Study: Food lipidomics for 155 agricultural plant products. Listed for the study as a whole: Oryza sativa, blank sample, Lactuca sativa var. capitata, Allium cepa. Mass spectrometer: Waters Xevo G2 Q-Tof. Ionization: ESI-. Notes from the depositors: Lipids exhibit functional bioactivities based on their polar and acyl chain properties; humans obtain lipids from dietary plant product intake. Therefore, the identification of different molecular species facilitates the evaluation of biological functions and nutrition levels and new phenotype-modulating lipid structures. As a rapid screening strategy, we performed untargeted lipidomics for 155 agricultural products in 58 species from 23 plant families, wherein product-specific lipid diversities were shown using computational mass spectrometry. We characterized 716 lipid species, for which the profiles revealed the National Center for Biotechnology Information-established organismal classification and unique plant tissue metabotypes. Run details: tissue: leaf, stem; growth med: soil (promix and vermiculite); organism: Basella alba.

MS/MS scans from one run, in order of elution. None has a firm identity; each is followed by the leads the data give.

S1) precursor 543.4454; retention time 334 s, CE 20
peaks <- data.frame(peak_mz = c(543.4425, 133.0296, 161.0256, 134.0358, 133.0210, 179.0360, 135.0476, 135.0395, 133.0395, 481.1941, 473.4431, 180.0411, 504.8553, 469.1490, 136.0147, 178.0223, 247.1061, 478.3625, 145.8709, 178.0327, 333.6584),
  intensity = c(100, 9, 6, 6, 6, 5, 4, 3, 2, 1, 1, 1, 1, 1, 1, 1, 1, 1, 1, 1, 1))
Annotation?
Ion formula C35H59O4-; adduct and structure open. This scan alone may not settle the call.

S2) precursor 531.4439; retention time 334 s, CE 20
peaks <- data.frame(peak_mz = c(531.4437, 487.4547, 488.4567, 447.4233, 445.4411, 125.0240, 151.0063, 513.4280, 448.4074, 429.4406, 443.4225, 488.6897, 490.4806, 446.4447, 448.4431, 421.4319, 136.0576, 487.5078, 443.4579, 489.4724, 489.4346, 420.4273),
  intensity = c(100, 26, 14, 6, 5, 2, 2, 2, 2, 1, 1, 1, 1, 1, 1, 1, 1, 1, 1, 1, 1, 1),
  ion = c("precursor", "C33H59O2- (loss of CO2)", NA, "C30H55O2- (loss of C4H4O2)", "C31H57O- (loss of C3H2O3)", "C6H5O3-", NA, "C34H57O3- (loss of H2O)", NA, NA, NA, NA, NA, NA, NA, NA, NA, NA, NA, NA, NA, NA))
Annotation?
C34H59O4-; most likely C34H60O4 as [M-H]-. No structure assigned.
Chance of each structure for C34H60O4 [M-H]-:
CCCCCCCCCCCCCCCCCCCCCCCCCCCC(=O)c1c(O)cc(O)cc1O (in silico), p=0.11
something else, p=0.89

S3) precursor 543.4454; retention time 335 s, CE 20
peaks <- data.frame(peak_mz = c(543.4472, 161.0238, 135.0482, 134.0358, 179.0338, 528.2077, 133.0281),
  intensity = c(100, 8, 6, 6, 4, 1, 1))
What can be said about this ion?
[M-H]- of C35H60O4; a weak lead is hexacosyl 3-(3,4-dihydroxyphenyl)prop-2-enoate, CCCCCCCCCCCCCCCCCCCCCCCCCCOC(=O)C=Cc1ccc(O)c(O)c1 or something close to it.

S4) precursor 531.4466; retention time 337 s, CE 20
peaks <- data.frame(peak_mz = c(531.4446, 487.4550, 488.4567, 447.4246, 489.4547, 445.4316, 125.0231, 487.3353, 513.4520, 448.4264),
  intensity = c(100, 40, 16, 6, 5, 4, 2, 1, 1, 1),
  ion = c("precursor", "C33H59O2- (loss of CO2)", NA, "C30H55O2- (loss of C4H4O2)", NA, NA, "C6H5O3-", NA, NA, NA))
Best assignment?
C34H59O4-; most likely C34H60O4 as [M-H]-. No structure assigned.
Chance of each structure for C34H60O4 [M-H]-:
CCCCCCCCCCCCCCCCCCCCCCCCCCCC(=O)c1c(O)cc(O)cc1O (in silico), p=0.11
something else, p=0.89

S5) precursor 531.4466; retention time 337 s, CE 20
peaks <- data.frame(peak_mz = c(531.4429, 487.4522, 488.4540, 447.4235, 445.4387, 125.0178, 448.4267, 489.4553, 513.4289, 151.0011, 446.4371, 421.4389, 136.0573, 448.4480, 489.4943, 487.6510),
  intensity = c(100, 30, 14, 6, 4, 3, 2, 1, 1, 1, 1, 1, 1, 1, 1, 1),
  ion = c("precursor", "C33H59O2- (loss of CO2)", NA, "C30H55O2- (loss of C4H4O2)", "C31H57O- (loss of C3H2O3)", NA, NA, NA, NA, NA, NA, NA, NA, NA, NA, NA))
Which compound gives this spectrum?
C34H59O4-; most likely C34H60O4 as [M-H]-. No structure assigned.
Chance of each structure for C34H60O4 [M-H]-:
CCCCCCCCCCCCCCCCCCCCCCCCCCCC(=O)c1c(O)cc(O)cc1O (in silico), p=0.11
something else, p=0.89

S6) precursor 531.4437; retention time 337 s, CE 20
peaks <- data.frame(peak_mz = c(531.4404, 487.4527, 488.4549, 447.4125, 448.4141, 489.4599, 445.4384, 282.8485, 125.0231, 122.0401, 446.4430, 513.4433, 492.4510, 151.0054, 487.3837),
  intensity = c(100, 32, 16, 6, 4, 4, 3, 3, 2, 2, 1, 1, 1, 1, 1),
  ion = c("precursor", "C33H59O2- (loss of CO2)", NA, NA, NA, NA, "C31H57O- (loss of C3H2O3)", NA, "C6H5O3-", NA, NA, NA, NA, NA, NA))
Identity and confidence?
C34H59O4-; most likely C34H60O4 as [M-H]-. No structure assigned. This scan alone may not settle the call.
Chance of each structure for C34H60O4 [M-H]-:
CCCCCCCCCCCCCCCCCCCCCCCCCCCC(=O)c1c(O)cc(O)cc1O (in silico), p=0.14
CCCCCCCCCCCCCCCCCCCCCCCCCCCC(=O)Cc1cc(O)cc(=O)o1 (in silico), p=0.03
something else, p=0.83

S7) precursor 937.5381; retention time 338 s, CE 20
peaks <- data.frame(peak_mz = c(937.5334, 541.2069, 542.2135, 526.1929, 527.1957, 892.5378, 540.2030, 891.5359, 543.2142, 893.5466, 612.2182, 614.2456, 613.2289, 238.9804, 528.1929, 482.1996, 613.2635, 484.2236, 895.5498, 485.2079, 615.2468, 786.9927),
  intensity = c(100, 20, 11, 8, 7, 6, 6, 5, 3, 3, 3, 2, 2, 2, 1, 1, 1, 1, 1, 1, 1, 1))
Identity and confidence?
Mass differences fit CO2 to 893.5466, CH2O2 to 891.5359.

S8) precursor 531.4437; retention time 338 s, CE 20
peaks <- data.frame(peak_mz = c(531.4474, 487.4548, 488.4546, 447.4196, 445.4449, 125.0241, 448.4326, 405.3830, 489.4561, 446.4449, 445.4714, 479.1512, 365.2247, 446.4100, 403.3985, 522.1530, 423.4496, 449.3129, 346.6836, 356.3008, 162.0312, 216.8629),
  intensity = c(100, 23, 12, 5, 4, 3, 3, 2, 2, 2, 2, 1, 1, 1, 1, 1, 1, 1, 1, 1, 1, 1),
  ion = c("precursor", "C33H59O2- (loss of CO2)", NA, "C30H55O2- (loss of C4H4O2)", "C31H57O- (loss of C3H2O3)", "C6H5O3-", NA, NA, NA, NA, NA, NA, NA, NA, NA, NA, NA, NA, NA, NA, NA, NA))
Annotation?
C34H59O4-; most likely C34H60O4 as [M-H]-. No structure assigned.
Chance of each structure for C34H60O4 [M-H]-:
CCCCCCCCCCCCCCCCCCCCCCCCCCCC(=O)c1c(O)cc(O)cc1O (in silico), p=0.11
something else, p=0.89

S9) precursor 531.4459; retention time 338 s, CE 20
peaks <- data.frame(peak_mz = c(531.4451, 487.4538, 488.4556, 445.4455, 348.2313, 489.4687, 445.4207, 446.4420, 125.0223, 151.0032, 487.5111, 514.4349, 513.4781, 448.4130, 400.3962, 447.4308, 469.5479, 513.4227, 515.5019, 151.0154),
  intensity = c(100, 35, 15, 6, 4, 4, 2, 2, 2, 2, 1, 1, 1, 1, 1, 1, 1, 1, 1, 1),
  ion = c("precursor", "C33H59O2- (loss of CO2)", NA, "C31H57O- (loss of C3H2O3)", NA, NA, NA, NA, NA, NA, NA, NA, NA, NA, NA, NA, NA, NA, NA, NA))
What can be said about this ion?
C34H59O4-; most likely C34H60O4 as [M-H]-. No structure assigned.
Chance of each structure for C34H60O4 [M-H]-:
CCCCCCCCCCCCCCCCCCCCCCCCCCCC(=O)c1c(O)cc(O)cc1O (in silico), p=0.11
something else, p=0.89

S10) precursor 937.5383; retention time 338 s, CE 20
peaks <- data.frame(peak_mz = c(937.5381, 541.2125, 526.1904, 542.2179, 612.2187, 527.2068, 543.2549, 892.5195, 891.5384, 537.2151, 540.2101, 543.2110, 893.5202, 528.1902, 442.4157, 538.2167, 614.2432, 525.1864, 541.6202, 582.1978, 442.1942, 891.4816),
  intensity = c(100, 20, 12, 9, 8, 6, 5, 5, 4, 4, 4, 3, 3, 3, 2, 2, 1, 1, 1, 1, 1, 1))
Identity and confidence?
Mass differences fit CH3NO to 892.5195, CH2O2 to 891.5384.

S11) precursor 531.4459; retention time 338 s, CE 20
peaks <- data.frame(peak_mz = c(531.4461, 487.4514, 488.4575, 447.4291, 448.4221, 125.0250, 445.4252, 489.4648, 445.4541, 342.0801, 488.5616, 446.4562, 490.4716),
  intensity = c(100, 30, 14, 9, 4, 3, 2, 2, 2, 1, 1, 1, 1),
  ion = c("precursor", "C33H59O2- (loss of CO2)", NA, NA, NA, "C6H5O3-", NA, NA, NA, NA, NA, NA, NA))
What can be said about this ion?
C34H59O4-; most likely C34H60O4 as [M-H]-. No structure assigned. This scan alone may not settle the call.
Chance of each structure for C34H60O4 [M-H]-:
CCCCCCCCCCCCCCCCCCCCCCCCCCCC(=O)c1c(O)cc(O)cc1O (in silico), p=0.14
CCCCCCCCCCCCCCCCCCCCCCCCCCCC(=O)Cc1cc(O)cc(=O)o1 (in silico), p=0.03
something else, p=0.83

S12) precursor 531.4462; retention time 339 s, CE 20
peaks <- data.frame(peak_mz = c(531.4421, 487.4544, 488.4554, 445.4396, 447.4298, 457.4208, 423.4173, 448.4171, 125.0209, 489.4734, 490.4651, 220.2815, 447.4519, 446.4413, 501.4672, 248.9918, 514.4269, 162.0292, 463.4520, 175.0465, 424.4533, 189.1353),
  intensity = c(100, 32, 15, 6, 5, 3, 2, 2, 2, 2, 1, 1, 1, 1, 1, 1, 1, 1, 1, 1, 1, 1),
  ion = c("precursor", "C33H59O2- (loss of CO2)", NA, "C31H57O- (loss of C3H2O3)", NA, NA, "C28H55O2-", NA, NA, NA, NA, NA, NA, NA, NA, NA, NA, NA, NA, NA, NA, NA))
Best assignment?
C34H59O4-; most likely C34H60O4 as [M-H]-. No structure assigned. This scan alone may not settle the call.
Chance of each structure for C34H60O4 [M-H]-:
CCCCCCCCCCCCCCCCCCCCCCCCCCCC(=O)c1c(O)cc(O)cc1O (in silico), p=0.14
CCCCCCCCCCCCCCCCCCCCCCCCCCCC(=O)Cc1cc(O)cc(=O)o1 (in silico), p=0.03
something else, p=0.83

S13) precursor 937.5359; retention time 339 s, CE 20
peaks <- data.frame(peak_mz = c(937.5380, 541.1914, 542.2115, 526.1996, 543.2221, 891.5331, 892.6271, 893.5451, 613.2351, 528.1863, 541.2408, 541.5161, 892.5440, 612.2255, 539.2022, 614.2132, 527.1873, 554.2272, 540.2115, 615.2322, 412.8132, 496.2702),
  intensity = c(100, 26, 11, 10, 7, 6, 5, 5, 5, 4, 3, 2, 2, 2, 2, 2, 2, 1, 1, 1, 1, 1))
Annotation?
Mass differences fit CO2 to 893.5451, CH2O2 to 891.5331.

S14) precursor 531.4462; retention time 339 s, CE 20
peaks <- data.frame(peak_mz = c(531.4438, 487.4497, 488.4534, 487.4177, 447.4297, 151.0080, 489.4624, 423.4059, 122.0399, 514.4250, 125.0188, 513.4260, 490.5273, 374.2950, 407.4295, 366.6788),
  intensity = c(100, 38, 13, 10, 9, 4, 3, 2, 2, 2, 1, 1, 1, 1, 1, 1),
  ion = c("precursor", "C33H59O2- (loss of CO2)", NA, "C32H55O3- (loss of C2H4O)", NA, NA, NA, NA, NA, NA, NA, NA, NA, NA, NA, NA))
Which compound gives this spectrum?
C34H59O4-; most likely C34H60O4 as [M-H]-. No structure assigned. This scan alone may not settle the call.
Chance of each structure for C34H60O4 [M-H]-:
CCCCCCCCCCCCCCCCCCCCCCCCCCCC(=O)c1c(O)cc(O)cc1O (in silico), p=0.14
CCCCCCCCCCCCCCCCCCCCCCCCCCCC(=O)Cc1cc(O)cc(=O)o1 (in silico), p=0.03
something else, p=0.83

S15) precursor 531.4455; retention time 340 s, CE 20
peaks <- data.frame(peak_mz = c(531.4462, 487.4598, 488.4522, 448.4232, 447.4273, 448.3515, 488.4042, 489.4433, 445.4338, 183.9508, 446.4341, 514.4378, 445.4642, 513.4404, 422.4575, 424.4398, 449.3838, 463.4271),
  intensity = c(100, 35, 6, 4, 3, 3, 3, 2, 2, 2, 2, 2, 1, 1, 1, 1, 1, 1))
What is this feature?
Ion formula C34H59O4-; adduct and structure open. This scan alone may not settle the call.
